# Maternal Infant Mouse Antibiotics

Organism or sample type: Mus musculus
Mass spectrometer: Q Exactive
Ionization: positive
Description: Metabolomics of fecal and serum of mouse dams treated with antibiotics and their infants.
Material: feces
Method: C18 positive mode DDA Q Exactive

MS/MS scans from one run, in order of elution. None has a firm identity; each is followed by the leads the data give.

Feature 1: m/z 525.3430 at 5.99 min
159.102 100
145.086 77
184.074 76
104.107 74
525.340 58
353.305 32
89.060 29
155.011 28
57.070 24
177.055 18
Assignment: Low-mass fragments fit 159.102 C8H15O3+, 145.086 C7H13O3+, 104.107 C5H14NO+, 89.060 C4H9O2+, 57.070 C4H9+. Commonly read as 104.107 (choline), 89.060 (polyethylene glycol unit), though other structures fit.

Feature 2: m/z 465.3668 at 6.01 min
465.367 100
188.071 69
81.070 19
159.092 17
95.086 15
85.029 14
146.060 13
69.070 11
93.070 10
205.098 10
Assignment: Low-mass fragments fit 159.092 C10H11N2+, 95.086 C7H11+, 93.070 C7H9+, 85.029 C4H5O2+, 81.070 C6H9+, 69.070 C5H9+. Commonly read as 159.092 (tryptophan immonium), though other structures fit.

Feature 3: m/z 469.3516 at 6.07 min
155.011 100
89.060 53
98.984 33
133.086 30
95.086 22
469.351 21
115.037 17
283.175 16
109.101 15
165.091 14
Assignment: Low-mass fragments fit 133.086 C6H13O3+, 109.101 C8H13+, 95.086 C7H11+, 89.060 C4H9O2+. Commonly read as 133.086 (polyethylene glycol unit), 89.060 (polyethylene glycol unit), though other structures fit.

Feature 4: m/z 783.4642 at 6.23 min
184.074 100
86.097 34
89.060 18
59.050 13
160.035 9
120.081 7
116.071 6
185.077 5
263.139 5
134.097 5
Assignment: Low-mass fragments fit 134.097 C9H12N+, 120.081 C8H10N+, 116.071 C5H10NO2+, 89.060 C4H9O2+, 86.097 C5H12N+, 59.050 C3H7O+. Commonly read as 89.060 (polyethylene glycol unit), though other structures fit.

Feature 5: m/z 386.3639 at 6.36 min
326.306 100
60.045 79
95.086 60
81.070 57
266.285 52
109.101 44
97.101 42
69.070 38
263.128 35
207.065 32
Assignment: Ion formula probably C23H48NO3+. (p = 0.53).
Peak formulas, by exact mass: 326.306: C20H40NO2+ (loss of C3H8O) | 266.285: C18H36N+ (loss of C5H12O3) | 109.101: C8H13+ | 97.101: C7H13+ | 95.086: C7H11+ | 81.070: C6H9+ | 69.070: C5H9+ | 60.045: C2H6NO+

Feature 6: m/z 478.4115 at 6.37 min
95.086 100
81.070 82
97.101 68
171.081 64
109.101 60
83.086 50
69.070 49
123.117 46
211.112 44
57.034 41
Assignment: Ion formula probably C26H56NO6+. This ion alone may not settle the call. (p = 0.54).
Peak formulas, by exact mass: 123.117: C9H15+ | 109.101: C8H13+ | 97.101: C7H13+ | 95.086: C7H11+ | 83.086: C6H11+ | 81.070: C6H9+ | 69.070: C5H9+ | 57.034: C3H5O+

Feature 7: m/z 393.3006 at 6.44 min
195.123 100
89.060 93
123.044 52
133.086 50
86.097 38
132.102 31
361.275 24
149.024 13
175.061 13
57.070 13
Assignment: Mass differences fit CH4O to 361.275. Low-mass fragments fit 133.086 C6H13O3+, 132.102 C6H14NO2+, 123.044 C7H7O2+, 89.060 C4H9O2+, 86.097 C5H12N+, 57.070 C4H9+. Commonly read as 133.086 (polyethylene glycol unit), 89.060 (polyethylene glycol unit), 86.097 (leucine or isoleucine immonium), though other structures fit.

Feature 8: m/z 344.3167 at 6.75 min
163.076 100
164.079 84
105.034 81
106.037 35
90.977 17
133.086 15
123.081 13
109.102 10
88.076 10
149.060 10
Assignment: Ion formula probably C20H42NO3+.
